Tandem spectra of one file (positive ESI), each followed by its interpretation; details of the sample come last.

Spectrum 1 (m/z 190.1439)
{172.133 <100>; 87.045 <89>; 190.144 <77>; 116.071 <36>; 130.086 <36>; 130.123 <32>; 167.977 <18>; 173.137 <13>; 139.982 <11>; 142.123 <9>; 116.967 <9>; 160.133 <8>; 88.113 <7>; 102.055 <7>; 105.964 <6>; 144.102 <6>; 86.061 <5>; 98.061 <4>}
Ion C9H20NO3+, likely [M+H]+ of C9H19NO3; structure open. (p = 0.85). RT 0.6 min.
Fragment ions: 190.144 precursor | 172.133 C9H18NO2+ | 160.133 C8H18NO2+ | 144.102 C7H14NO2+ | 142.123 C8H16NO+ | 130.123 C7H16NO+ | 130.086 C6H12NO2+ | 116.071 C5H10NO2+ | 102.055 C4H8NO2+ | 98.061 C5H8NO+ | 88.113 C5H14N+ | 87.045 C4H7O2+ | 86.061 C4H8NO+

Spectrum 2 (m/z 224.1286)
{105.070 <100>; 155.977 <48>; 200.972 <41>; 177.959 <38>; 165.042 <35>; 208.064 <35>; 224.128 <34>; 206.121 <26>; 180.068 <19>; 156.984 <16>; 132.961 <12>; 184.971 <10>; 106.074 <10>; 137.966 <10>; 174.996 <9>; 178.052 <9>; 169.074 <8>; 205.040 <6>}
Ion formula C12H18NO3+; adduct and structure open. Some main peaks are unassigned, so the spectrum may be mixed. RT 0.8 min.

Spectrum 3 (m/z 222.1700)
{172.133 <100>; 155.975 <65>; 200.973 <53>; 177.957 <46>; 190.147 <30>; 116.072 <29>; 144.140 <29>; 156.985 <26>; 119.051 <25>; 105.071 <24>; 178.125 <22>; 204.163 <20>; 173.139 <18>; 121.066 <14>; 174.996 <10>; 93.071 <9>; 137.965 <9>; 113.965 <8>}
Formula: undetermined. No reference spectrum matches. RT 1.1 min.

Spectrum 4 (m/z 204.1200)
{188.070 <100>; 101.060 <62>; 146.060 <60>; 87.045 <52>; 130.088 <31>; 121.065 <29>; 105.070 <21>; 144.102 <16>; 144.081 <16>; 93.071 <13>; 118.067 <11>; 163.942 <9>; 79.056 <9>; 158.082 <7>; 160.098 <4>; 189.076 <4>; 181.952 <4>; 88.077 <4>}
Formula: undetermined. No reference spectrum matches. RT 0.9 min.

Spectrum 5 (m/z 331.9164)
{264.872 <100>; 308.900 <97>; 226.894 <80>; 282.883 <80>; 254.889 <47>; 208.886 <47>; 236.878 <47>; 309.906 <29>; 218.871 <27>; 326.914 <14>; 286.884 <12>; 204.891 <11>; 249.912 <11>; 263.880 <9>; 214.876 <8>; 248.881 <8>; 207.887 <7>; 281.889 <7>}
Likely inorganic or metal-containing ion. (p = 0.80). RT 0.2 min.

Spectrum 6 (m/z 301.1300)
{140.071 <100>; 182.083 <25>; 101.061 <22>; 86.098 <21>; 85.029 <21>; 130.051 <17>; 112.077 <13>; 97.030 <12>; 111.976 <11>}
Low-mass fragments fit 85.029 C4H5O2+. Ranked ion formulas (unconfirmed): C15H17N4O3+ (34% of fragment height). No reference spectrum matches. RT 1.1 min.

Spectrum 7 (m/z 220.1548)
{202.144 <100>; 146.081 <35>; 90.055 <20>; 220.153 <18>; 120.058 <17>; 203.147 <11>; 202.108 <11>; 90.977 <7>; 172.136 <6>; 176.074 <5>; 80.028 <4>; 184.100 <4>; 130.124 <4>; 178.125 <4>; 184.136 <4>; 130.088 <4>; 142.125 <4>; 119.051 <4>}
Ion C10H22NO4+, likely [M+H]+ of C10H21NO4; structure open. A better scan would help confirm this. (p = 0.92). RT 0.6 min.
Fragment ions: 220.153 precursor | 202.144 C10H20NO3+ | 146.081 C6H12NO3+ | 120.058 C8H8O+• | 90.055 C3H8NO2+

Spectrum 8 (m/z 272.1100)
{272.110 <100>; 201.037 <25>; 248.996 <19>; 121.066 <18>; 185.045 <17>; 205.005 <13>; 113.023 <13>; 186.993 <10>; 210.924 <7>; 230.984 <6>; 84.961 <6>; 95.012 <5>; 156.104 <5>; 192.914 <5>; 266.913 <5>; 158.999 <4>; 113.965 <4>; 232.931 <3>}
Ion formula probably C10H19NNaO6+. A better scan would help confirm this. RT 0.6 min.

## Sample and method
Source: Zea mays
MS platform: Q-Exactive
Health: healthy
Method: Q-Exactive LC-MS/MS
Dataset: 3D-Maize I
Repository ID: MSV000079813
